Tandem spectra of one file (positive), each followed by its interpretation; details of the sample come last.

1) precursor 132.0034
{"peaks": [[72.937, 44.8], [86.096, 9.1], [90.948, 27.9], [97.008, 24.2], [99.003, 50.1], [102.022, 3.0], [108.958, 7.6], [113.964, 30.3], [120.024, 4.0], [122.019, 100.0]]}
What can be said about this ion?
Reads as inorganic or metal-containing ion. This scan alone may not settle the call. (p = 0.78). tR 1.2 min.

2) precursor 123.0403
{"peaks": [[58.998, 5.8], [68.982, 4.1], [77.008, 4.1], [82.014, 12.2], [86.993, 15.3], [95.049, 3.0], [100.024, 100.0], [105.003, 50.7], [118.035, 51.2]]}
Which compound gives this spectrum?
Reads as magnesium adduct ion (MgC4H7N2O+). (p = 0.89). tR 1.2 min.

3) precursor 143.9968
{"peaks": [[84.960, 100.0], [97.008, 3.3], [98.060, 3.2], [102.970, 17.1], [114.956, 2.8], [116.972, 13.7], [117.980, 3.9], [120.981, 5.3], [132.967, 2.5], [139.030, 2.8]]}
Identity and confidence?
Reads as inorganic or metal-containing ion. (p = 0.80). tR 1.2 min.

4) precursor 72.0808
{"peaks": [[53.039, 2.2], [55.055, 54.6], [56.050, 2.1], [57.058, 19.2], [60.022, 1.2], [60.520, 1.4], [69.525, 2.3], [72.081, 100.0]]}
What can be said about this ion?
Ion C4H10N+, likely [M+H]+ of C4H9N; structure open. (p = 0.92). tR 1.0 min.
Structure candidates, most likely first: Pyrrolidine, C1CCNC1 as [M+H]+ 0.12; 1-amino-2-methylpropan-2-ol, CC(C)(O)CN as [M+H-H2O]+ 0.05; none of these 0.83
Peaks: 72.081: precursor; 55.055: C4H7+

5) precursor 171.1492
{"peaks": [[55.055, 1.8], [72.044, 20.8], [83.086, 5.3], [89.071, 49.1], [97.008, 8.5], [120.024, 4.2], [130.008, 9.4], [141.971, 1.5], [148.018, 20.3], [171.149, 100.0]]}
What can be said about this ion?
Ion C9H19N2O+, likely [M+H]+ of C9H18N2O; structure open. (p = 0.77). tR 1.2 min.
Structure candidates for C9H18N2O [M+H]+, most likely first: 3-Cyclohexyl-1,1-dimethylurea, CN(C)C(=O)NC1CCCCC1 0.42; none of these 0.58
Peaks: 171.149: precursor; 89.071: C3H9N2O+; 83.086: C6H11+; 72.044: C3H6NO+

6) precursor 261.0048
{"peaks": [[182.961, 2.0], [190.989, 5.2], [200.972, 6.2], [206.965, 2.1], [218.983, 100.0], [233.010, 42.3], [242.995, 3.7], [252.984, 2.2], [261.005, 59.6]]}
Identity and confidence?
Reads as metal adduct ion. (p = 0.71). tR 1.2 min.

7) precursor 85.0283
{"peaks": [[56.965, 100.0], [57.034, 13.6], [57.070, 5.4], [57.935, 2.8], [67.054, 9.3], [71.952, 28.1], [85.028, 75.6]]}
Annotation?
Ion C4H5O2+, likely [M+H]+ of C4H4O2; structure open. tR 1.0 min.

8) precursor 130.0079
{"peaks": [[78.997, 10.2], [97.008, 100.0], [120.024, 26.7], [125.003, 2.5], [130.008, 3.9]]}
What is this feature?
Reads as aluminium adduct ion (AlC3H5NO3+). (p = 0.52). tR 1.1 min.

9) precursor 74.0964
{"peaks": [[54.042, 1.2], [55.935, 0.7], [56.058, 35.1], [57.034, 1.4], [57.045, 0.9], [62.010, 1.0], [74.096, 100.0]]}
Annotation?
Composition C4H12N+; not identified further. tR 1.1 min.

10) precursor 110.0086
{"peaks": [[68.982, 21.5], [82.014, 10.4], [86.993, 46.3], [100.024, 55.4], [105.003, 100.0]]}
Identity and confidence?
Reads as magnesium adduct ion (MgC3H4NO2+). (p = 0.97). tR 1.2 min.

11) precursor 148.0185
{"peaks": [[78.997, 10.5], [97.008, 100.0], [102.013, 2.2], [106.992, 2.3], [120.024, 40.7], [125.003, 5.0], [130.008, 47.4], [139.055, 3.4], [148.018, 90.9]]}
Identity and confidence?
Neutral losses: H2O to 130.008, CO to 120.024. tR 1.2 min.

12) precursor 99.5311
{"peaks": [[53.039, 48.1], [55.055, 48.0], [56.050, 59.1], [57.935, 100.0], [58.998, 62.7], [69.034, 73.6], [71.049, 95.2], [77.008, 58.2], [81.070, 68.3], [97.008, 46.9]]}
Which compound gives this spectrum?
No confident match or formula. tR 1.0 min.

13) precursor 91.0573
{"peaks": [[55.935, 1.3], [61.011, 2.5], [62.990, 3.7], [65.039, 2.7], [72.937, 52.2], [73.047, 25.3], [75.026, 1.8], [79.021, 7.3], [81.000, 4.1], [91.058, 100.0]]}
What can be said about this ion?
Neutral losses: H2O to 73.047. tR 1.0 min.

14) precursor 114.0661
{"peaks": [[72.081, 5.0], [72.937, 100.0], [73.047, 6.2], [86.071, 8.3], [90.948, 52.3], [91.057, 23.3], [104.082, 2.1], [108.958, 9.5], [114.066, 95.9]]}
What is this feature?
Tentative composition C4H8N3O+. This spectrum alone may not be enough to confirm it. Some main peaks are unassigned, so the spectrum may be mixed. tR 1.0 min.

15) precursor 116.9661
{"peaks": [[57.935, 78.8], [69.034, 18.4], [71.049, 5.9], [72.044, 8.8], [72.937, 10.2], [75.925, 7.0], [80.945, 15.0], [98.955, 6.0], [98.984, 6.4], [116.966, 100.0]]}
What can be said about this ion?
Reads as inorganic or metal-containing ion. (p = 0.80). tR 0.9 min.

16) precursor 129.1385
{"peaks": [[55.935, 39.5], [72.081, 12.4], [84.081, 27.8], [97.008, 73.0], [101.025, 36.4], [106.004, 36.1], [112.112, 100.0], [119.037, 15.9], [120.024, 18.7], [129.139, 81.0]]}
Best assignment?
Composition C7H17N2+; not identified further. Possibly formed in the source. tR 1.2 min.

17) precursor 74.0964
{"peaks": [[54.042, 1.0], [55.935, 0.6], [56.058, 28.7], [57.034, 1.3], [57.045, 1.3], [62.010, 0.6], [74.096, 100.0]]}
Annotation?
Composition C4H12N+; not identified further. tR 1.0 min.

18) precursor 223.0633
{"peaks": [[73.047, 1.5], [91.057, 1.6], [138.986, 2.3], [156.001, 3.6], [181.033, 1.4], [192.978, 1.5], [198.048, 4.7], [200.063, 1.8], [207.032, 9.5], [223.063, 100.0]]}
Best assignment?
Reads as siloxane background ion. (p = 0.95). tR 1.1 min.

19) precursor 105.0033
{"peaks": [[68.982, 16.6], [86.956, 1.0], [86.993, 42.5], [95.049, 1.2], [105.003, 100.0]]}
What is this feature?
Reads as magnesium adduct ion (MgCH5O4+). (p = 0.92). tR 1.2 min.

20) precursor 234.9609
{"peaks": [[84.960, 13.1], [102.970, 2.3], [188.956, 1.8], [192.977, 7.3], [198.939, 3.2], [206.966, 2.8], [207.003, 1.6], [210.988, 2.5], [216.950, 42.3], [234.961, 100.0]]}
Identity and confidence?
Reads as inorganic or metal-containing ion. (p = 0.80). tR 1.2 min.

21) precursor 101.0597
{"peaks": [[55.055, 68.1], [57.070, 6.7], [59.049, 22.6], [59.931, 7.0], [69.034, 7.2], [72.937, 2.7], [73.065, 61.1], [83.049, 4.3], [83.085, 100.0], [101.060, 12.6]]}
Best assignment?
Ion C5H9O2+, likely [M+H]+ of C5H8O2; structure open. (p = 0.99). tR 0.9 min.
Structure candidates for C5H8O2 [M+H]+, most likely first: Methyl methacrylate, C=C(C)C(=O)OC 0.20; Tiglic acid, CC=C(C)C(=O)O 0.05; none of these 0.75
Peaks: 101.060: precursor; 83.049: C5H7O+; 73.065: C4H9O+; 69.034: C4H5O+; 59.049: C3H7O+; 57.070: C4H9+; 55.055: C4H7+

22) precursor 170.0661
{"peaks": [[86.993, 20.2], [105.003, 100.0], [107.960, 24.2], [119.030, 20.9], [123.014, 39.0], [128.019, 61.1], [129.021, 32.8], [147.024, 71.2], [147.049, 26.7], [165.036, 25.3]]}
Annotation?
Reads as magnesium adduct ion (MgC6H12NO3+). This scan alone may not settle the call. (p = 0.84). tR 1.2 min.

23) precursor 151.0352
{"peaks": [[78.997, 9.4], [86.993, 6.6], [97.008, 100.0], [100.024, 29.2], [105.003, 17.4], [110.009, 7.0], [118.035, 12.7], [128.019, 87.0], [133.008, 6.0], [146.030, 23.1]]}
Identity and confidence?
Reads as magnesium adduct ion (MgC5H7N2O2+). This scan alone may not settle the call. (p = 0.70). tR 1.2 min.

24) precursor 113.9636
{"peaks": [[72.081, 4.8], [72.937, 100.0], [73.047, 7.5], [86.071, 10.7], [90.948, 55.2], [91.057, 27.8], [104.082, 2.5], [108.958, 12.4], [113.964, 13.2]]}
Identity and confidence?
Reads as iron adduct ion (FeC2H4NO+). (p = 0.97). tR 1.1 min.

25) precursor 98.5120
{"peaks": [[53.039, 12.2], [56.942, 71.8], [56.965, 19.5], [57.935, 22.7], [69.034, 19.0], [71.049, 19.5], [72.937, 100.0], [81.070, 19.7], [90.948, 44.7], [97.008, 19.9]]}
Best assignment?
Unknown. tR 1.0 min.

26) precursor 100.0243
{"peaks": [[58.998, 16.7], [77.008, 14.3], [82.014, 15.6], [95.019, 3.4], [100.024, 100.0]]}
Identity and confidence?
Reads as magnesium adduct ion (MgC2H6NO2+). (p = 0.88). tR 1.2 min.

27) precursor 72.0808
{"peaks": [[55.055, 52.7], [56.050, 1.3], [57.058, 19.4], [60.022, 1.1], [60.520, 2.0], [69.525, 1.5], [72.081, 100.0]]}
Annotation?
Ion C4H10N+, likely [M+H]+ of C4H9N; structure open. (p = 0.92). tR 1.1 min.
Structure candidates, most likely first: Pyrrolidine, C1CCNC1 as [M+H]+ 0.12; 1-amino-2-methylpropan-2-ol, CC(C)(O)CN as [M+H-H2O]+ 0.05; none of these 0.83
Peaks: 72.081: precursor; 55.055: C4H7+

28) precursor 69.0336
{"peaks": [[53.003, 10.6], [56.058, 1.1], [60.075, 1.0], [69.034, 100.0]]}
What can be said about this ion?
Composition C4H5O+; not identified further. Another ion of the same compound would help confirm this. (p = 0.92). tR 1.0 min.
Peaks: 69.034: precursor; 53.003: C3HO+

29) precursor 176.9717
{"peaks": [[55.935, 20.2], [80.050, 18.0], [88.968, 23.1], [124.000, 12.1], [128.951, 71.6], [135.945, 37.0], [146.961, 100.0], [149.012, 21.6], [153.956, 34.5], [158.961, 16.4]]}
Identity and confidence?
Reads as inorganic or metal-containing ion. (p = 0.80). tR 0.9 min.

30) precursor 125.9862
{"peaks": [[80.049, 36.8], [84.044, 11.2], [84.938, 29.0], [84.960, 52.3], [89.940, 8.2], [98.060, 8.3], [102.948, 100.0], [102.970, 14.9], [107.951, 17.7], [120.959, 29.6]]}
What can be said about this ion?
Reads as inorganic or metal-containing ion. (p = 0.80). tR 1.1 min.

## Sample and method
Sample origin: Homo sapiens
Method: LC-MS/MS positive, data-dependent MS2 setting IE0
Material: vaginal fluid
Study: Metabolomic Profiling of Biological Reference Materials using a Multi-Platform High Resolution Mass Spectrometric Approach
